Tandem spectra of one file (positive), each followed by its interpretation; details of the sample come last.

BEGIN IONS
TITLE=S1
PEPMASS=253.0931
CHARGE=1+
137.046 100 C5H5N4O+
120.081 13 C8H10N+
84.081 11 C5H10N+
87.044 9 C4H7O2+
101.060 9 C5H9O2+
148.076 7 C9H10NO+
176.071 7
70.065 6 C4H8N+
195.113 6
155.082 5 C7H11N2O2+
153.066 5 C7H9N2O2+
236.091 5
165.055 5
236.103 5
136.076 4 C8H10NO+
182.082 4 C9H12NO3+
206.118 4
236.056 4
168.066 4
86.097 4
208.108 3
83.049 3
126.092 3
55.055 3
138.049 3
218.081 3
193.097 3
91.889 3
113.964 3
69.070 3
117.055 3
158.913 3
148.017 3
207.076 3
98.060 3
229.927 3
END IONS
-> Tentatively Deoxyinosine, O=c1[nH]cnc2c1ncn2C1CC(O)C(CO)O1 or a related isomer (C10H12N4O4, [M+H]+). Confidence 0.67. Observed at 26 s.
Candidates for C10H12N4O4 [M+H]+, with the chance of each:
  Deoxyinosine, O=c1[nH]cnc2c1ncn2C1CC(O)C(CO)O1: 0.34
  something else: 0.66

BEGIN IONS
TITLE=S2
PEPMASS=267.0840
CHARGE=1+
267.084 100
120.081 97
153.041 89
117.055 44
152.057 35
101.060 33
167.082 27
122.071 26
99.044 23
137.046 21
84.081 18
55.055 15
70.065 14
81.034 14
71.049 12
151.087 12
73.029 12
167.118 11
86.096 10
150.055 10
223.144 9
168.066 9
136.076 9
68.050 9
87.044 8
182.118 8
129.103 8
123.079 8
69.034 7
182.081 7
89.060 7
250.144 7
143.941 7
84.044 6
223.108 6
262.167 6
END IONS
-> Small ions: 151.087 C8H11N2O+, 137.046 C5H5N4O+, 136.076 C8H10NO+, 129.103 C6H13N2O+, 122.071 C6H8N3+, 120.081 C8H10N+, 117.055 C5H9O3+, 101.060 C5H9O2+, 99.044 C5H7O2+, 89.060 C4H9O2+, 87.044 C4H7O2+, 86.096 C5H12N+, 84.081 C5H10N+, 84.044 C4H6NO+, 81.034 C5H5O+, 73.029 C3H5O2+, 71.049 C4H7O+, 70.065 C4H8N+, 69.034 C4H5O+, 68.050 C4H6N+, 55.055 C4H7+. Formula candidates: C9H11N6O4+ (90% of fragment height). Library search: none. Observed at 27 s.

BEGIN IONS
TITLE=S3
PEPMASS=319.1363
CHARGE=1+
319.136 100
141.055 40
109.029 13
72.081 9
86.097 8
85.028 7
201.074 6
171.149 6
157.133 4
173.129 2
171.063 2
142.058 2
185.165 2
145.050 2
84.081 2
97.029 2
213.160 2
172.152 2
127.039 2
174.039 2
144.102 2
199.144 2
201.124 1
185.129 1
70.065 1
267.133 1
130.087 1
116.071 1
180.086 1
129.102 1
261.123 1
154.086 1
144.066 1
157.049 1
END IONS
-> Small ions: 173.129 C8H17N2O2+, 171.149 C9H19N2O+, 157.133 C8H17N2O+, 141.055 C7H9O3+, 109.029 C6H5O2+, 86.097 C5H12N+, 85.028 C4H5O2+, 72.081 C4H10N+. No confident formula. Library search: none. Observed at 27 s.

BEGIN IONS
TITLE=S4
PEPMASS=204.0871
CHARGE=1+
130.050 100 C5H8NO3+
148.061 33 C5H10NO4+
84.044 31 C4H6NO+
102.055 23 C4H8NO2+
158.118 17
109.065 13 C7H9O+
144.066 13 C6H10NO3+
140.071 12 C7H10NO2+
169.086 10
186.059 9
186.113 9
84.081 9 C5H10N+
126.055 8 C6H8NO2+
138.055 7 C7H8NO2+
57.034 7 C3H5O+
86.060 7 C4H8NO+
131.053 6
186.076 6 C8H12NO4+
86.097 6 C5H12N+
60.045 6 C2H6NO+
158.081 5 C7H12NO3+
101.071 5
168.066 5 C8H10NO3+
81.034 5 C5H5O+
123.081 5
111.044 4 C6H7O2+
98.060 4 C5H8NO+
99.044 4 C5H7O2+
128.951 4
70.065 4
81.070 4
96.044 3
140.107 3
87.044 3
116.053 3
97.028 3
END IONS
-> Tentatively 2-(propanoylamino)pentanedioic acid, CCC(=O)NC(CCC(=O)O)C(=O)O or a related isomer (C8H13NO5, [M+H]+). Class: Carboxylic acids and derivatives. Confidence 0.58. Observed at 28 s.
Candidates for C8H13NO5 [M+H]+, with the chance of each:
  2-(propanoylamino)pentanedioic acid, CCC(=O)NC(CCC(=O)O)C(=O)O: 0.41
  something else: 0.59

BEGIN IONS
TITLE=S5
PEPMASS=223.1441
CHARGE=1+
223.144 100 precursor
123.092 92 C7H11N2+
101.060 74 C5H9O2+
206.092 73
155.975 45
55.055 41 C4H7+
200.973 36
112.051 35
88.076 35 C4H10NO+
107.049 34 C7H7O+
205.097 31
116.071 25 C5H10NO2+
137.964 22
177.957 21
141.959 16
156.983 15
178.087 13 C10H12NO2+
113.964 13
70.065 13 C4H8N+
83.049 13 C5H7O+
165.055 12
87.044 12 C4H7O2+
84.081 11 C5H10N+
164.082 11
206.081 11
207.113 10 C11H15N2O2+
172.952 10
108.045 9 C6H6NO+
124.095 9
122.060 9 C7H8NO+
150.055 9 C8H8NO2+
73.029 8 C3H5O2+
125.071 8 C6H9N2O+
86.096 8 C5H12N+
206.045 8
159.969 8
END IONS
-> Ion formula C12H19N2O2+; adduct and structure open. This scan alone may not settle the call. Confidence 0.97. Observed at 28 s.

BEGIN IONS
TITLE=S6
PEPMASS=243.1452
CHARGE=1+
243.145 100 precursor
127.050 79 C5H7N2O2+
100.076 68 C5H10NO+
118.086 40 C5H12NO2+
101.060 36 C5H9O2+
126.092 35 C7H12NO+
117.055 24 C5H9O3+
70.065 20 C4H8N+
84.081 19 C5H10N+
86.096 18 C5H12N+
99.044 16 C5H7O2+
225.123 12
146.093 12 C5H12N3O2+
81.034 12 C5H5O+
111.044 11 C6H7O2+
145.098 11 C6H13N2O2+
87.044 10 C4H7O2+
208.097 10
72.081 9 C4H10N+
84.044 9 C4H6NO+
83.049 8 C5H7O+
152.071 8 C8H10NO2+
129.102 8 C6H13N2O+
98.060 8 C5H8NO+
82.065 8 C5H8N+
154.086 7 C8H12NO2+
198.077 7
72.045 7 C3H6NO+
225.076 6
91.888 6
183.066 6
93.070 6 C7H9+
213.075 6
116.071 6 C5H10NO2+
166.087 5 C9H12NO2+
137.060 5 C8H9O2+
END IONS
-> Ion formula probably C10H19N4O3+. Confidence 0.69. Observed at 28 s.

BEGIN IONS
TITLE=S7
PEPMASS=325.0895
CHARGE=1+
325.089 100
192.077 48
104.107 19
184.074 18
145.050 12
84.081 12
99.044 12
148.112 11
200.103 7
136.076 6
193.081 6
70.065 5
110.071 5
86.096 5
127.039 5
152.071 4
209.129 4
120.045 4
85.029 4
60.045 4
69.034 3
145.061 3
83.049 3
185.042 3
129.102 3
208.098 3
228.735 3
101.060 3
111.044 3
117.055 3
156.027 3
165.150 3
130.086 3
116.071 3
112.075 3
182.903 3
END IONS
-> Small ions: 152.071 C8H10NO2+, 145.061 C5H9N2O3+, 145.050 C6H9O4+, 136.076 C8H10NO+, 130.086 C6H12NO2+, 129.102 C6H13N2O+, 127.039 C6H7O3+, 117.055 C5H9O3+, 116.071 C5H10NO2+, 111.044 C6H7O2+, 110.071 C5H8N3+, 104.107 C5H14NO+, 101.060 C5H9O2+, 99.044 C5H7O2+, 86.096 C5H12N+, 85.029 C4H5O2+, 84.081 C5H10N+, 83.049 C5H7O+, 70.065 C4H8N+, 69.034 C4H5O+, 60.045 C2H6NO+. No confident formula. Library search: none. Observed at 28 s.

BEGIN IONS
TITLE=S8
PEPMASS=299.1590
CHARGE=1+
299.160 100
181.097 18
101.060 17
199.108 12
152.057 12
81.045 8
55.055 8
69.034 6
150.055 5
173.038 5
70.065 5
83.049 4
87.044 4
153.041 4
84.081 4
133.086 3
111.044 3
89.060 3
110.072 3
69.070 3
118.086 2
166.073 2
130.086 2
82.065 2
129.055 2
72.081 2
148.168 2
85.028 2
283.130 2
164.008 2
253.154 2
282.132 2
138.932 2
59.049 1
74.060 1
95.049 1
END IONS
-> Small ions: 166.073 C6H8N5O+, 133.086 C6H13O3+, 130.086 C6H12NO2+, 129.055 C6H9O3+, 118.086 C5H12NO2+, 111.044 C6H7O2+, 110.072 C5H8N3+, 101.060 C5H9O2+, 95.049 C6H7O+, 89.060 C4H9O2+, 87.044 C4H7O2+, 85.028 C4H5O2+, 84.081 C5H10N+, 83.049 C5H7O+, 82.065 C5H8N+, 81.045 C4H5N2+, 74.060 C3H8NO+, 72.081 C4H10N+, 70.065 C4H8N+, 69.070 C5H9+, 69.034 C4H5O+, 59.049 C3H7O+, 55.055 C4H7+. No confident formula. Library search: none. Observed at 29 s.

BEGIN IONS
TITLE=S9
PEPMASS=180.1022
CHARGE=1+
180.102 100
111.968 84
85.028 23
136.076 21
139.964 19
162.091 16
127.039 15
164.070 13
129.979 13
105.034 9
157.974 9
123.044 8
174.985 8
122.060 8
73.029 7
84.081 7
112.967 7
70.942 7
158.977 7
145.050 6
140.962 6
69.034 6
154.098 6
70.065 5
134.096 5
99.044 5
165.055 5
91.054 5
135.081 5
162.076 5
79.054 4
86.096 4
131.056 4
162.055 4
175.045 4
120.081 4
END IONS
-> Ion C10H14NO2+, likely [M+H]+ of C10H13NO2; structure open. Observed at 29 s.

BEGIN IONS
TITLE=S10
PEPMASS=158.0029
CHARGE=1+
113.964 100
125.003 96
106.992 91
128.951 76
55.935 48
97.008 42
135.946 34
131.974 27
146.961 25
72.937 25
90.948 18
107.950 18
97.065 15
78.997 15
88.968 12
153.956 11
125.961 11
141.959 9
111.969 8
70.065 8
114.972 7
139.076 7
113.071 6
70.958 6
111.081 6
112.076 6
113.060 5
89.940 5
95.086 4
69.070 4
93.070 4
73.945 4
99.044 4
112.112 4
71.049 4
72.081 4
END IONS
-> Likely iron adduct ion: FeC5H10O2+. Confidence 0.97. Observed at 29 s.

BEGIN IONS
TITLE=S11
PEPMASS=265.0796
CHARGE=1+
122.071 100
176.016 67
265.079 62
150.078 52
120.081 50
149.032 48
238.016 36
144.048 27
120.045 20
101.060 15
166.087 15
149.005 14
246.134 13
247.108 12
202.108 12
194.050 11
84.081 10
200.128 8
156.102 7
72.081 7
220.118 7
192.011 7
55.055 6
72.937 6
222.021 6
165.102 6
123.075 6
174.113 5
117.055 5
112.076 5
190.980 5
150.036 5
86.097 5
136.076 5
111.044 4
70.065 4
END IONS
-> Ion formula C10H14N2NaO5+; adduct and structure open. Observed at 30 s.

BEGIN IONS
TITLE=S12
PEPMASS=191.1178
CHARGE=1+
160.076 100 C10H10NO+
139.076 47
157.086 37
148.076 21 C9H10NO+
129.055 20
115.076 15
111.081 15 C7H11O+
97.065 9 C6H9O+
101.060 9
130.050 8
167.977 7
139.983 7
161.079 7
128.020 7
191.118 6 precursor
172.097 6
87.044 6
175.097 5
127.076 5
146.060 5 C9H8NO+
69.070 5 C5H9+
86.060 5 C4H8NO+
105.963 4
69.034 4
154.086 4
157.049 3
116.966 3
129.091 3
83.086 3
84.045 3
155.070 3
137.060 2
149.060 2
100.076 2
143.862 2
70.065 2
END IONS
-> Tentatively N-Methylserotonin, CNCCc1c[nH]c2ccc(O)cc12 (C11H14N2O, [M+H]+). Class: Indoles and derivatives. Confidence 0.58. Observed at 31 s.
Candidates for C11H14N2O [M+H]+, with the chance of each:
  N-Methylserotonin, CNCCc1c[nH]c2ccc(O)cc12: 0.58
  Norpsilocin, CNCCc1c[nH]c2cccc(O)c12: 0.08
  something else: 0.34

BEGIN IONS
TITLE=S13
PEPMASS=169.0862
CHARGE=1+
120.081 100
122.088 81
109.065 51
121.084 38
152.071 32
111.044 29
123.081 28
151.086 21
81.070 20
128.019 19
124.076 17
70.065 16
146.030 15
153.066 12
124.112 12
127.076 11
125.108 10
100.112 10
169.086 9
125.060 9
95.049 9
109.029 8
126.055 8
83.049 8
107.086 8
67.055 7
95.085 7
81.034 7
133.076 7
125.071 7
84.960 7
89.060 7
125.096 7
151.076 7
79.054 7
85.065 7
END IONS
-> Precursor loses C2H2O to 127.076, CH2O2 to 123.081, C2H4O2 to 109.065. Small ions: 153.066 C7H9N2O2+, 151.076 C9H11O2+, 127.076 C7H11O2+, 126.055 C6H8NO2+, 125.096 C8H13O+, 125.071 C6H9N2O+, 125.060 C7H9O2+, 124.076 C7H10NO+, 123.081 C8H11O+, 120.081 C8H10N+, 111.044 C6H7O2+, 109.065 C7H9O+, 109.029 C6H5O2+, 107.086 C8H11+, 95.085 C7H11+, 95.049 C6H7O+, 89.060 C4H9O2+, 85.065 C5H9O+, 83.049 C5H7O+, 81.070 C6H9+, 81.034 C5H5O+, 79.054 C6H7+, 67.055 C5H7+. No confident formula. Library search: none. Observed at 31 s.

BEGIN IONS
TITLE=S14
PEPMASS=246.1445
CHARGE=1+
246.144 100 precursor
212.092 63
166.086 55 C9H12NO2+
141.102 50 C7H13N2O+
187.108 37 C8H15N2O3+
100.076 36 C5H10NO+
86.097 36 C5H12N+
87.055 30 C3H7N2O+
101.060 28 C5H9O2+
229.118 27 C10H17N2O4+
118.086 24 C5H12NO2+
200.140 21 C9H18N3O2+
124.087 18 C6H10N3+
69.070 16 C5H9+
143.118 16 C7H15N2O+
132.102 14 C6H14NO2+
110.024 10 C5H4NO2+
87.044 10 C4H7O2+
124.039 9 C6H6NO2+
183.113 9 C9H15N2O2+
224.927 8
98.024 8 C4H4NO2+
104.070 8 C4H10NO2+
213.095 7
55.055 6 C4H7+
84.081 6 C5H10N+
86.060 6 C4H8NO+
155.117 6 C8H15N2O+
167.089 5
85.040 5 C3H5N2O+
169.097 5 C8H13N2O2+
142.106 4
228.134 4 C10H18N3O3+
72.081 4 C4H10N+
145.097 4 C6H13N2O2+
113.107 4 C6H13N2+
END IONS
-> Ion C10H20N3O4+, likely [M+H]+ of C10H19N3O4; structure open. Class: Carboxylic acids and derivatives. Confidence 0.95. Observed at 32 s.
Candidates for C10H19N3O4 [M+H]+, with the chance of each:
  Asparaginyl-Isoleucine, CCC(C)C(NC(=O)C(N)CC(N)=O)C(=O)O: 0.18
  Asn-Leu, CC(C)CC(NC(=O)C(N)CC(N)=O)C(=O)O: 0.04
  something else: 0.78

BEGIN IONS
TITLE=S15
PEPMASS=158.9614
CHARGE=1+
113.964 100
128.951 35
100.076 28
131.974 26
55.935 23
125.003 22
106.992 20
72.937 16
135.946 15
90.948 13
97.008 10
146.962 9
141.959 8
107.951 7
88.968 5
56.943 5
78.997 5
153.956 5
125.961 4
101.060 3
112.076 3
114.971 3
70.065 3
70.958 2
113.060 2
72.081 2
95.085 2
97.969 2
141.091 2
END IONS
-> Reads as inorganic or metal-containing ion. Confidence 0.80. Observed at 32 s.

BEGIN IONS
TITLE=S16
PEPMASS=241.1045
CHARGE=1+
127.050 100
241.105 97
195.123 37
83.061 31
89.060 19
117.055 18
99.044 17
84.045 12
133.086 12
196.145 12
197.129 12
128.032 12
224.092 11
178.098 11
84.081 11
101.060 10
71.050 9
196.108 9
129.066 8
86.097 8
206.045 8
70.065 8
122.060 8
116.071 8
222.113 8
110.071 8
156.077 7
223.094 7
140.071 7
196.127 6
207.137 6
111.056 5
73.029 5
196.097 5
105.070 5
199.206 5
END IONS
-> Small ions: 156.077 C6H10N3O2+, 133.086 C6H13O3+, 122.060 C7H8NO+, 117.055 C5H9O3+, 116.071 C5H10NO2+, 111.056 C5H7N2O+, 110.071 C5H8N3+, 105.070 C8H9+, 101.060 C5H9O2+, 99.044 C5H7O2+, 89.060 C4H9O2+, 86.097 C5H12N+, 84.081 C5H10N+, 84.045 C4H6NO+, 83.061 C4H7N2+, 73.029 C3H5O2+, 71.050 C4H7O+, 70.065 C4H8N+. No confident formula. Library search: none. Observed at 32 s.

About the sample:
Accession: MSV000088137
